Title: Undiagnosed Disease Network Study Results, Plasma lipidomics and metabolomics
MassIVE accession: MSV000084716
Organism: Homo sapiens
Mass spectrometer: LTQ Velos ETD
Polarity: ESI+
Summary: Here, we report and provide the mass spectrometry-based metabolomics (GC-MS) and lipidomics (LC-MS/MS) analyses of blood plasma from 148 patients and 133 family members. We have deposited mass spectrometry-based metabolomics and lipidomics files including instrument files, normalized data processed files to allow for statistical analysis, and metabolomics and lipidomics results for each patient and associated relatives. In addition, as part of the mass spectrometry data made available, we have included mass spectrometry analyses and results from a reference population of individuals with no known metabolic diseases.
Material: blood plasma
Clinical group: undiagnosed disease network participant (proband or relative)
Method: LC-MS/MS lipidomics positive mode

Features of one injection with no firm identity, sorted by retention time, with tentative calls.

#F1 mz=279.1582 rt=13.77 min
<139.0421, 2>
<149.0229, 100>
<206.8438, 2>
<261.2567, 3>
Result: Ion C16H23O4+, likely [M+H]+ of C16H22O4; structure open. Class: Benzene and substituted derivatives. (p = 0.88).
Chance of each structure for C16H22O4 [M+H]+: Diisobutyl phthalate, CC(C)COC(=O)c1ccccc1C(=O)OCC(C)C: 29% | Dibutyl phthalate, CCCCOC(=O)c1ccccc1C(=O)OCCCC: 8% | Octyl hydrogen phthalate, CCCCCCCCOC(=O)c1ccccc1C(=O)O: 6% | not listed: 57%
Annotated peaks: m/z 149.0229 C8H5O3+ loss of C8H18O

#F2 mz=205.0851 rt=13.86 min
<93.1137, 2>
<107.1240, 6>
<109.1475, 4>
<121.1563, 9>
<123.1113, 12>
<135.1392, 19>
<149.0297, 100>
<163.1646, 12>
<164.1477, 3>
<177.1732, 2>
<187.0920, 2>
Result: Ion formula C12H13O3+; adduct and structure open. A better scan would help confirm this. Much of the strong signal is not assigned to this ion.

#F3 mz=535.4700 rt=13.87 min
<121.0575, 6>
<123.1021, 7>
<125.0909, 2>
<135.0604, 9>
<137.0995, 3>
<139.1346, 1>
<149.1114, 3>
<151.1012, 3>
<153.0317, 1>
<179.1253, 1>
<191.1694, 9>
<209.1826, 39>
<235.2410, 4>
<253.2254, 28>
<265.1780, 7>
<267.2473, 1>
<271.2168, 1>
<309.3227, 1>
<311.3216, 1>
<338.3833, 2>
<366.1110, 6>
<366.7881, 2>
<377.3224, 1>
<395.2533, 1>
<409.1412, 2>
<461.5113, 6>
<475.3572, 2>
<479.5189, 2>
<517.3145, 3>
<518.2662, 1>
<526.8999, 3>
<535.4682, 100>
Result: Ion formula C34H63O4+; adduct and structure open. A better scan would help confirm this.

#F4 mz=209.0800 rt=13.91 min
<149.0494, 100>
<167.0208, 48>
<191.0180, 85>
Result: Ion formula probably C11H13O4+. Much of the strong signal is not assigned to this ion.

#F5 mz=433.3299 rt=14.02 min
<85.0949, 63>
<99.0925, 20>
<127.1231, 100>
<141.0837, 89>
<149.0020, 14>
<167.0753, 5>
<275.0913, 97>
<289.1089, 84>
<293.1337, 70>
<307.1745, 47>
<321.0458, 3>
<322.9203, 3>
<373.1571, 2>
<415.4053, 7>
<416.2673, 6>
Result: Ion formula probably C27H45O4+. A better scan would help confirm this. Much of the strong signal is not assigned to this ion.

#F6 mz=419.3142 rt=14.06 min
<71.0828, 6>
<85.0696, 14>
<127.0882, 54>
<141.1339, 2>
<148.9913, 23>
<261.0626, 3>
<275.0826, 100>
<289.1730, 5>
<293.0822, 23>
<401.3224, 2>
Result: Ion formula C26H43O4+; adduct and structure open. A better scan would help confirm this. Much of the strong signal is not assigned to this ion.

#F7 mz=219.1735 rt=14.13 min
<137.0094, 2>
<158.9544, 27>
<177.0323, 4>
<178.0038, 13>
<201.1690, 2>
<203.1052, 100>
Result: Ion formula probably C15H23O+. A better scan would help confirm this. Much of the strong signal is not assigned to this ion.

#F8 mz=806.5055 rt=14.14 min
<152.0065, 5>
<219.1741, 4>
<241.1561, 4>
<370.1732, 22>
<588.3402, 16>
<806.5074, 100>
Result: Tentatively CC(C)Cc1cc(Cn2c(=O)n(Cc3cc(CC(C)C)c(O)c(C(C)(C)C)c3)c(=O)n(Cc3cc(CC(C)C)c(O)c(C(C)(C)C)c3)c2=O)cc(C(C)(C)C)c1O or a related isomer (C48H69N3O6, [M+Na]+). (p = 0.51).
Chance of each structure for C48H69N3O6 [M+Na]+: Irganox 3114, CC(C)(C)c1cc(Cn2c(=O)n(Cc3cc(C(C)(C)C)c(O)c(C(C)(C)C)c3)c(=O)n(Cc3cc(C(C)(C)C)c(O)c(C(C)(C)C)c3)c2=O)cc(C(C)(C)C)c1O: 30% | CC(C)Cc1cc(Cn2c(=O)n(Cc3cc(CC(C)C)c(O)c(C(C)(C)C)c3)c(=O)n(Cc3cc(CC(C)C)c(O)c(C(C)(C)C)c3)c2=O)cc(C(C)(C)C)c1O: 3% | not listed: 67%
Annotated peaks: m/z 152.0065 C3H3N3NaO3+ | m/z 219.1741 C15H23O+ | m/z 241.1561 C15H22NaO+ | m/z 370.1732 C18H25N3NaO4+ | m/z 806.5074 C48H69N3NaO6+ precursor

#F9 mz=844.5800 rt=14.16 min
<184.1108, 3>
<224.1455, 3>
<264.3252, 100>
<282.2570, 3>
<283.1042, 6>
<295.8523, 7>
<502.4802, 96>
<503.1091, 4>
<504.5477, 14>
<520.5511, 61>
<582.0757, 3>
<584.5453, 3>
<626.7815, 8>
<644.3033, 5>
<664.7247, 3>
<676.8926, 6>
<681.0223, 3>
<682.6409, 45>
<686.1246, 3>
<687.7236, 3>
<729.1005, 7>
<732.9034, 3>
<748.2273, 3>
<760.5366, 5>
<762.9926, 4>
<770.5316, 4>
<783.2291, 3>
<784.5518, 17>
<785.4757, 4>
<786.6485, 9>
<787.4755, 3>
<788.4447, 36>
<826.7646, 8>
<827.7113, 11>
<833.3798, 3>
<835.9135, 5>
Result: Ion formula probably C49H83NO8P+. A better scan would help confirm this. Much of the strong signal is not assigned to this ion.

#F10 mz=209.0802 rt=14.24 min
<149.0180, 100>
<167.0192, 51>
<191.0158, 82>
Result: Ion formula probably C11H13O4+. A better scan would help confirm this. Much of the strong signal is not assigned to this ion.

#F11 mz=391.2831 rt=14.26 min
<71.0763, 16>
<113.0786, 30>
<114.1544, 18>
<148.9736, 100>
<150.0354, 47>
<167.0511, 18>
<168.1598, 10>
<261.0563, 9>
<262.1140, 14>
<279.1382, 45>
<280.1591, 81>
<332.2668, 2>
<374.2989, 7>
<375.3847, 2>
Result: Ion formula probably C24H39O4+. A better scan would help confirm this. Much of the strong signal is not assigned to this ion.

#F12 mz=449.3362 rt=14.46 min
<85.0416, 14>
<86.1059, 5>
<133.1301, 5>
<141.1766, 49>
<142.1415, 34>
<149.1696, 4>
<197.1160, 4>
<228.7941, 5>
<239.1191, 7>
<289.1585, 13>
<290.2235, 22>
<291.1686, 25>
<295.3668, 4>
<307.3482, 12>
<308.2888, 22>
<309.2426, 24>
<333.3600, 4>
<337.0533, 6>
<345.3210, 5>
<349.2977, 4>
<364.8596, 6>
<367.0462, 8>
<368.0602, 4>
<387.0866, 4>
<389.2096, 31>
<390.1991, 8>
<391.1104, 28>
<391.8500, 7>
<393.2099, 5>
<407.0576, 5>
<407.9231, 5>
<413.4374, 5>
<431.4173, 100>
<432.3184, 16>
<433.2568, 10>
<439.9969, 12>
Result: Ion formula C26H45N2O4+; adduct and structure open. A better scan would help confirm this. Much of the strong signal is not assigned to this ion.

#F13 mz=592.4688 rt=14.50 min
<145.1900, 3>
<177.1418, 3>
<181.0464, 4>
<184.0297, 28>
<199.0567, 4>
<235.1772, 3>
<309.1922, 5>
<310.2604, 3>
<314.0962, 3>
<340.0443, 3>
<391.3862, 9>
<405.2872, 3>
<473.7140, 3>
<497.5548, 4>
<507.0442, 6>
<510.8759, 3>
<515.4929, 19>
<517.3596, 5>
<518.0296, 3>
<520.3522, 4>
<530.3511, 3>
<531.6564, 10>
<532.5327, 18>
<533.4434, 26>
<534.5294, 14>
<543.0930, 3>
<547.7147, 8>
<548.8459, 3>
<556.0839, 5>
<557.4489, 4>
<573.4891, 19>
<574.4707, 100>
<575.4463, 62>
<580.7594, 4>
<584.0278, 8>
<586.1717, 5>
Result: Ion formula C32H67NO6P+; adduct and structure open. A better scan would help confirm this.

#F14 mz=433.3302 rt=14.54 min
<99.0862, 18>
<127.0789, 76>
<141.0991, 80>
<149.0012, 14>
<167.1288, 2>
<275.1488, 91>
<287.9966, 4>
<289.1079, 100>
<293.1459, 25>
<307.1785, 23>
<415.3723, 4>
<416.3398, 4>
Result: Ion formula probably C27H45O4+. A better scan would help confirm this. Much of the strong signal is not assigned to this ion.

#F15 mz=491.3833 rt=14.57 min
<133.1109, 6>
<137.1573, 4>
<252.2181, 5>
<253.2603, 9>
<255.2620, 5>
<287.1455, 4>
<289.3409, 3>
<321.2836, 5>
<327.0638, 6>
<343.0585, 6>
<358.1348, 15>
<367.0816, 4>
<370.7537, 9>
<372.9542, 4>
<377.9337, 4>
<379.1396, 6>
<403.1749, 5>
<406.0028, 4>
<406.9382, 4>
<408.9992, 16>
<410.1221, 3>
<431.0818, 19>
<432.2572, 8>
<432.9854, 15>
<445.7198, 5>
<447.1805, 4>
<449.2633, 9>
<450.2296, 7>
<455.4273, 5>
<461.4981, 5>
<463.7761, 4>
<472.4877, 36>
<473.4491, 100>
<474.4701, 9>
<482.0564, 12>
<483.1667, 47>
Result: Ion formula probably C29H51N2O4+. A better scan would help confirm this. Much of the strong signal is not assigned to this ion.

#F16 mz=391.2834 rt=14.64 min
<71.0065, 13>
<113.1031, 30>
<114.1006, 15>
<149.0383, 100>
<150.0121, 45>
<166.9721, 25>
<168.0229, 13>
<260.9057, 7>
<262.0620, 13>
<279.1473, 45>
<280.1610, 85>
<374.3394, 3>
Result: Ion formula probably C24H39O4+. A better scan would help confirm this. Much of the strong signal is not assigned to this ion.
